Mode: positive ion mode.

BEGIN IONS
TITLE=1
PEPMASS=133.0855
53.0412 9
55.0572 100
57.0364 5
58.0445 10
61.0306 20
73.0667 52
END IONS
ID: Composition C6H13O3+; not identified further. May be an in-source fragment. Much of the strong signal is not assigned to this ion. Retention time: 240 s.

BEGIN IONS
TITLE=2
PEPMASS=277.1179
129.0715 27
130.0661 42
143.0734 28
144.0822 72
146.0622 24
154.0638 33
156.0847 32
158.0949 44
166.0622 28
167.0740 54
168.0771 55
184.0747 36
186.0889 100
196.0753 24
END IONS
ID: Fragments with one fitting formula: 144.0822 C10H10N+, 130.0661 C9H8N+. Possible markers: 130.0661 (indole methylene). No confident formula. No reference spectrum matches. Retention time: 240 s.

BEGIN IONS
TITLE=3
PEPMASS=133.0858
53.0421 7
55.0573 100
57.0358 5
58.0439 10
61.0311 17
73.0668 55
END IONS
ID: Composition C6H13O3+; not identified further. May be an in-source fragment. Much of the strong signal is not assigned to this ion. Retention time: 242 s.

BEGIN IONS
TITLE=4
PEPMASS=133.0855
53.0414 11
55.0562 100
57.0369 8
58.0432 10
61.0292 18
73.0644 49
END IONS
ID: Composition C6H13O3+; not identified further. May be an in-source fragment. Much of the strong signal is not assigned to this ion. Retention time: 243 s.

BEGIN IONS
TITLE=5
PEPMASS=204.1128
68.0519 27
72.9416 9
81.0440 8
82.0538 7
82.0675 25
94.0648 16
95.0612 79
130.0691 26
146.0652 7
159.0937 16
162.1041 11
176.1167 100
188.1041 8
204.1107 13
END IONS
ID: Composition C11H14N3O+; not identified further. This scan alone may not settle the call. Retention time: 243 s.

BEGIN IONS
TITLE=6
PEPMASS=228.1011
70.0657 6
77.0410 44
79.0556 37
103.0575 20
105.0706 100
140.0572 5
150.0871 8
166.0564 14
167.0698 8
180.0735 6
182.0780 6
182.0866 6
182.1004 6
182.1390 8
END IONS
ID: Best ion formula, uncertain: C14H14NO2+. The call may need more than this one scan. Estimated probability 0.78. Retention time: 244 s.
Peak assignments: 70.0657: C4H8N+ | 79.0556: C6H7+ | 105.0706: C8H9+

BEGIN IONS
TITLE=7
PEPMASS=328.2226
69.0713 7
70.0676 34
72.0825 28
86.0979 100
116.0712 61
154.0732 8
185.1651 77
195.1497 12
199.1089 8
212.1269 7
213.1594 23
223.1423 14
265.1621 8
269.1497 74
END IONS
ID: Likely formula C16H29N3O4 ([M+H]+, ion C16H30N3O4+). This scan alone may not settle the call. Estimated probability 0.81. Retention time: 244 s.
Peak assignments: 116.0712: C5H10NO2+ | 185.1651: C10H21N2O+ | 195.1497: C11H19N2O+ | 199.1089: C9H15N2O3+ | 213.1594: C11H21N2O2+ | 269.1497: C13H21N2O4+ (loss of C3H9N)
Candidates for C16H29N3O4 [M+H]+, with the chance of each: Ile-Val-Pro, CCC(C)C(N)C(=O)NC(C(=O)N1CCCC1C(=O)O)C(C)C, p=12% | Leu-Val-Pro, CC(C)CC(N)C(=O)NC(C(=O)N1CCCC1C(=O)O)C(C)C, p=12% | Val-Ile-Pro, CCC(C)C(NC(=O)C(N)C(C)C)C(=O)N1CCCC1C(=O)O, p=7% | none of these, p=69%

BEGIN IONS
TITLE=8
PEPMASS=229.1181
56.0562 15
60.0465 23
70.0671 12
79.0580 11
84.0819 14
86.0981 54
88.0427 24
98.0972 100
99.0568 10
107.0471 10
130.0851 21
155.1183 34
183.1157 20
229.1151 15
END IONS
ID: Best ion formula, uncertain: C10H17N2O4+. The call may need more than this one scan. Retention time: 245 s.

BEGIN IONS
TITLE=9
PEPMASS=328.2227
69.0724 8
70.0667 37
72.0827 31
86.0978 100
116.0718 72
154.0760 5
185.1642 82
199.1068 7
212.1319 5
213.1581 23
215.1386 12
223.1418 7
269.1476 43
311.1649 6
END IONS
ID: Likely formula C16H29N3O4 ([M+H]+, ion C16H30N3O4+). This scan alone may not settle the call. Estimated probability 0.81. Retention time: 246 s.
Peak assignments: 86.0978: C5H12N+ | 116.0718: C5H10NO2+ | 185.1642: C10H21N2O+ | 199.1068: C9H15N2O3+ | 215.1386: C10H19N2O3+
Candidates for C16H29N3O4 [M+H]+, with the chance of each: Ile-Val-Pro, CCC(C)C(N)C(=O)NC(C(=O)N1CCCC1C(=O)O)C(C)C, p=12% | Leu-Val-Pro, CC(C)CC(N)C(=O)NC(C(=O)N1CCCC1C(=O)O)C(C)C, p=12% | Val-Ile-Pro, CCC(C)C(NC(=O)C(N)C(C)C)C(=O)N1CCCC1C(=O)O, p=7% | none of these, p=69%

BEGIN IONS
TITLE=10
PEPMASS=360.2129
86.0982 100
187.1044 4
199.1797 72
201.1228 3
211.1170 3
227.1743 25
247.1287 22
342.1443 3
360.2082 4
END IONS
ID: Best ion formula, uncertain: C16H30N3O6+. The call may need more than this one scan. Estimated probability 0.73. Retention time: 246 s.
Peak assignments: 199.1797: C11H23N2O+ | 227.1743: C12H23N2O2+ | 247.1287: C10H19N2O5+

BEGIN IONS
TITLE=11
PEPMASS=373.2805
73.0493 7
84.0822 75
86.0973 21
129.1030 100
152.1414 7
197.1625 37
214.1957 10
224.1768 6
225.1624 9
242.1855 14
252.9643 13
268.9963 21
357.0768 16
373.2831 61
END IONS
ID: Likely formula C18H36N4O4 ([M+H]+, ion C18H37N4O4+). Retention time: 246 s.

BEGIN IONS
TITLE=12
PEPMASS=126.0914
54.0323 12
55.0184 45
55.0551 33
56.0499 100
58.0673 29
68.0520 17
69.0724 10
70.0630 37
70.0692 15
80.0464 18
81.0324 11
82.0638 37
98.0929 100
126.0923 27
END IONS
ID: Composition C7H12NO+; not identified further. May be an in-source fragment. Retention time: 246 s.

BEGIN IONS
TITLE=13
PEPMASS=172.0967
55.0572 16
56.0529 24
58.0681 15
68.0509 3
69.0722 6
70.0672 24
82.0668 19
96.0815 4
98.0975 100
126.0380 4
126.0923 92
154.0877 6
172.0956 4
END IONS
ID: Likely formula C8H13NO3 ([M+H]+, ion C8H14NO3+). Estimated probability 0.75. Retention time: 246 s.
Peak assignments: 96.0815: C6H10N+ (loss of C2H4O3) | 98.0975: C6H12N+ (loss of C2H2O3) | 126.0923: C7H12NO+ (loss of CH2O2) | 154.0877: C8H12NO2+ (loss of H2O) | 172.0956: precursor

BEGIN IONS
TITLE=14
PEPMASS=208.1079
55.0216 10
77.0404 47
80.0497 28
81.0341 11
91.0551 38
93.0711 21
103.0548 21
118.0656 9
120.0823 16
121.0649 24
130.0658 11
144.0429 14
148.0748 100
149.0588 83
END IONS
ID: Likely formula C10H13N3O2 ([M+H]+, ion C10H14N3O2+). Estimated probability 0.76. Retention time: 246 s.
Peak assignments: 80.0497: C5H6N+ | 81.0341: C5H5O+ | 91.0551: C7H7+ | 93.0711: C7H9+ | 103.0548: C8H7+ | 118.0656: C8H8N+ (loss of C2H6N2O2) | 121.0649: C8H9O+ (loss of C2H5N3O) | 130.0658: C9H8N+ (loss of CH6N2O2) | 149.0588: C7H7N3O+•

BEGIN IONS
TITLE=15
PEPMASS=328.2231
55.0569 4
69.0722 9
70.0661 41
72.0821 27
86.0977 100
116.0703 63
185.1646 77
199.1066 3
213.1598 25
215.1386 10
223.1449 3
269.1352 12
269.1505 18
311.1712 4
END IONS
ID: Tentatively Leu-Val-Pro, CC(C)CC(N)C(=O)NC(C(=O)N1CCCC1C(=O)O)C(C)C or a related isomer (C16H29N3O4, [M+H]+). Class: Carboxylic acids and derivatives. Estimated probability 0.52. Retention time: 247 s.
Peak assignments: 70.0661: C4H8N+ | 72.0821: C4H10N+ | 86.0977: C5H12N+ | 116.0703: C5H10NO2+ | 185.1646: C10H21N2O+ | 213.1598: C11H21N2O2+ | 215.1386: C10H19N2O3+ | 269.1505: C13H21N2O4+ (loss of C3H9N)
Candidates for C16H29N3O4 [M+H]+, with the chance of each: Ile-Val-Pro, CCC(C)C(N)C(=O)NC(C(=O)N1CCCC1C(=O)O)C(C)C, p=10% | Val-Ile-Pro, CCC(C)C(NC(=O)C(N)C(C)C)C(=O)N1CCCC1C(=O)O, p=8% | Leu-Val-Pro, CC(C)CC(N)C(=O)NC(C(=O)N1CCCC1C(=O)O)C(C)C, p=6% | Val-Leu-Pro, CC(C)CC(NC(=O)C(N)C(C)C)C(=O)N1CCCC1C(=O)O, p=4% | none of these, p=72%

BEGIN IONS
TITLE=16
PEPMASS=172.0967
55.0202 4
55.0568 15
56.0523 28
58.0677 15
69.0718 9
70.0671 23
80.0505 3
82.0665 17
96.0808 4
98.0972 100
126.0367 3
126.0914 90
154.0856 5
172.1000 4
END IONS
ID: Likely formula C8H13NO3 ([M+H]+, ion C8H14NO3+). Estimated probability 0.83. Retention time: 248 s.
Peak assignments: 98.0972: C6H12N+ (loss of C2H2O3) | 126.0914: C7H12NO+ (loss of CH2O2) | 154.0856: C8H12NO2+ (loss of H2O)

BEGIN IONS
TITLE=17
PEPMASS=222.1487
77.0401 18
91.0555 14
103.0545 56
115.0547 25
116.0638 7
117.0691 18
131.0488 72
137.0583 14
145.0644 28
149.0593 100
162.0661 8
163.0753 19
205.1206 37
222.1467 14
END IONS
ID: Precursor loses C3H9N to 163.0753. Formula candidates: C13H20NO2+ (50% of fragment height). Top candidate: [M+H]+ of C13H19NO2. If C13H20NO2+: peaks explained: 163.0753 C10H11O2+, 149.0593 C9H9O2+, 145.0644 C10H9O+, 117.0691 C9H9+, 115.0547 C9H7+, 103.0545 C8H7+, 91.0555 C7H7+. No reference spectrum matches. Retention time: 248 s.

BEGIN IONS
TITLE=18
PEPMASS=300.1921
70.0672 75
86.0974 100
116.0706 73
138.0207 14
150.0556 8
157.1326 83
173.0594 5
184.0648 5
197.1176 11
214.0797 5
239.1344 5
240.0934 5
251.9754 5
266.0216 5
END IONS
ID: Likely formula C14H25N3O4 ([M+H]+, ion C14H26N3O4+). This scan alone may not settle the call. Estimated probability 0.75. Retention time: 248 s.
Peak assignments: 86.0974: C5H12N+ | 116.0706: C5H10NO2+ | 150.0556: C8H8NO2+ | 197.1176: C11H17O3+
Candidates for C14H25N3O4 [M+H]+, with the chance of each: Leu-Ala-Pro, CC(C)CC(N)C(=O)NC(C)C(=O)N1CCCC1C(=O)O, p=9% | Ile-Ala-Pro, CCC(C)C(N)C(=O)NC(C)C(=O)N1CCCC1C(=O)O, p=9% | Ala-Ile-Pro, CCC(C)C(NC(=O)C(C)N)C(=O)N1CCCC1C(=O)O, p=8% | Ala-Leu-Pro, CC(C)CC(NC(=O)C(C)N)C(=O)N1CCCC1C(=O)O, p=4% | none of these, p=70%

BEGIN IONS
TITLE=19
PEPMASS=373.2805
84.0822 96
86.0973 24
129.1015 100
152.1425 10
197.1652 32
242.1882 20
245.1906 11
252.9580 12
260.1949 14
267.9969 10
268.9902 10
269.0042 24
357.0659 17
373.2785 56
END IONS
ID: Fragments with one fitting formula: 86.0973 C5H12N+. Possible markers: 86.0973 (leucine or isoleucine immonium). No confident formula. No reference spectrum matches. Retention time: 248 s.

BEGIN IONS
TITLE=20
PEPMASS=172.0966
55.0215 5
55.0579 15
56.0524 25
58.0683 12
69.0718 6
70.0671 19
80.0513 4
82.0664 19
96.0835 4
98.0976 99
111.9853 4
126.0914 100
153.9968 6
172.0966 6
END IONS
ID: Likely formula C8H13NO3 ([M+H]+, ion C8H14NO3+). Class: Carboxylic acids and derivatives. Estimated probability 0.85. Retention time: 249 s.
Peak assignments: 82.0664: C5H8N+ (loss of C3H6O3) | 98.0976: C6H12N+ (loss of C2H2O3) | 126.0914: C7H12NO+ (loss of CH2O2) | 172.0966: precursor

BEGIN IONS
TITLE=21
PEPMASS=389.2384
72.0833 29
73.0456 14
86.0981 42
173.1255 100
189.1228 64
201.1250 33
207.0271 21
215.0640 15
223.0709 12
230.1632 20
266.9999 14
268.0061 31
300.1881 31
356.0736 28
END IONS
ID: Best ion formula, uncertain: C17H33N4O6+. Retention time: 249 s.

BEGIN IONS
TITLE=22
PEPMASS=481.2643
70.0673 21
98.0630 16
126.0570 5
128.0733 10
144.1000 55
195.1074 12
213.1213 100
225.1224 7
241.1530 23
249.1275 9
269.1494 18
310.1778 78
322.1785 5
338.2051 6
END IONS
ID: Likely formula C23H36N4O7 ([M+H]+, ion C23H37N4O7+). Estimated probability 0.84. Retention time: 249 s.
Peak assignments: 213.1213: C5H17N4O5+ | 225.1224: C11H17N2O3+ | 249.1275: C18H17O+ | 269.1494: C13H21N2O4+ | 310.1778: C15H24N3O4+

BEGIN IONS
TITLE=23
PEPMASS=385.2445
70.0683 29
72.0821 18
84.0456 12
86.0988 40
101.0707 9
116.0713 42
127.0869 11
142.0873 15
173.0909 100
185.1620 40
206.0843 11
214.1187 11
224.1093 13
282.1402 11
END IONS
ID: Likely formula C18H32N4O5 ([M+H]+, ion C18H33N4O5+). Retention time: 250 s.

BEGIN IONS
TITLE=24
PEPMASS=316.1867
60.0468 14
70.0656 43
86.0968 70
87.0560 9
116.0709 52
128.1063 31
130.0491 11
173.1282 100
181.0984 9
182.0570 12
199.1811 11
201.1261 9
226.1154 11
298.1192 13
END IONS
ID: Likely formula C14H25N3O5 ([M+H]+, ion C14H26N3O5+). Estimated probability 0.93. Retention time: 251 s.
Peak assignments: 70.0656: C4H8N+ | 86.0968: C5H12N+ | 87.0560: C3H7N2O+ | 116.0709: C5H10NO2+ | 128.1063: C7H14NO+ | 130.0491: C5H8NO3+ | 173.1282: C8H17N2O2+ | 181.0984: C9H13N2O2+ | 182.0570: C9H10O4+• | 199.1811: C11H23N2O+
Candidates for C14H25N3O5 [M+H]+, with the chance of each: Ser-Ile-Pro, CCC(C)C(NC(=O)C(N)CO)C(=O)N1CCCC1C(=O)O, p=22% | Ser-Leu-Pro, CC(C)CC(NC(=O)C(N)CO)C(=O)N1CCCC1C(=O)O, p=17% | none of these, p=61%

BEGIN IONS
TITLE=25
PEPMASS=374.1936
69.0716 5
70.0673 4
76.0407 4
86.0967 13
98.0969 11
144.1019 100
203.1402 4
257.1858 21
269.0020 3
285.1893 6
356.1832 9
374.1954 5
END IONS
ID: Fragments with one fitting formula: 98.0969 C6H12N+, 86.0967 C5H12N+. No confident formula. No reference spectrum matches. Retention time: 251 s.

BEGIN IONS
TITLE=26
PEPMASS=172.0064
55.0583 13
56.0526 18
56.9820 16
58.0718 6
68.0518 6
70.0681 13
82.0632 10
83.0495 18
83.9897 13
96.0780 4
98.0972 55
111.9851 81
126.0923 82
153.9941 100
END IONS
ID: Composition C6H6NO3S+; not identified further. Much of the strong signal is not assigned to this ion. Retention time: 252 s.

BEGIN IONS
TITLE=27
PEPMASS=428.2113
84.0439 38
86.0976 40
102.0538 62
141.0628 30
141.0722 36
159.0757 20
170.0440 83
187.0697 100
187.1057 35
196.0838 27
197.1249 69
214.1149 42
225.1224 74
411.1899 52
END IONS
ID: Fragments with one fitting formula: 86.0976 C5H12N+. Possible markers: 86.0976 (leucine or isoleucine immonium). No confident formula. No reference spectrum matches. Retention time: 252 s.

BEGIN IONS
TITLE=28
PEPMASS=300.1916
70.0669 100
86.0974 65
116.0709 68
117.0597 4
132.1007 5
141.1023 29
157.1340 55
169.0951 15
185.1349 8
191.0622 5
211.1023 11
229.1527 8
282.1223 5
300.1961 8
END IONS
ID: Likely formula C14H25N3O4 ([M+H]+, ion C14H26N3O4+). Class: Carboxylic acids and derivatives. This scan alone may not settle the call. Estimated probability 0.92. Retention time: 253 s.
Peak assignments: 86.0974: C5H12N+ | 116.0709: C5H10NO2+ | 141.1023: C7H13N2O+ | 157.1340: C8H17N2O+ | 300.1961: precursor
Candidates for C14H25N3O4 [M+H]+, with the chance of each: Ala-Ile-Pro, CCC(C)C(NC(=O)C(C)N)C(=O)N1CCCC1C(=O)O, p=10% | Ala-Leu-Pro, CC(C)CC(NC(=O)C(C)N)C(=O)N1CCCC1C(=O)O, p=8% | none of these, p=82%

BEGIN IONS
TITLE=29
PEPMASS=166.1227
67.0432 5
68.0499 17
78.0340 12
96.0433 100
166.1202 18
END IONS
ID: Fragments with one fitting formula: 78.0340 C5H4N+, 68.0499 C4H6N+. No confident formula. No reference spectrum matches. Retention time: 254 s.

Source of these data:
Source given for the study: vinegar
Mass spectrometer: Agilent 5977B,  TripleTOF5600
Sample: material: commercial vinegar
Study: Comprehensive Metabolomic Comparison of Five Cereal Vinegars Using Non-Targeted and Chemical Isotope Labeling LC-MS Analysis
Tags: GC-MS, LC-MS
Repository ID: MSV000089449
